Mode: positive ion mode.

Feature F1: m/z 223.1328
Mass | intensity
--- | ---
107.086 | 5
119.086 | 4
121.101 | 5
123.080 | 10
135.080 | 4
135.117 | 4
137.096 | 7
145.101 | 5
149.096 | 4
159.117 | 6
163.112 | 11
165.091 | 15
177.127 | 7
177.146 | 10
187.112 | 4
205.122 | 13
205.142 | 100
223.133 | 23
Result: C13H19O3+; most likely C13H18O3 as [M+H]+. No structure assigned. Elutes at 318 s.

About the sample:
Source given for the study: environmental samples
Acquired on: Q Exactive
Study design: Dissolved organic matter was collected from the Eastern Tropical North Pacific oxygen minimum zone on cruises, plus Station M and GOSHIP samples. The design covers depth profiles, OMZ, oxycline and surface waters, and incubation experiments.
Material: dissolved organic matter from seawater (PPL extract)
Extract: solid phase extraction (PPL), methanol
Method: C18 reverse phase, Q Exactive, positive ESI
Setting: oxycline
Title: Lab ETNP 2017 and 2018
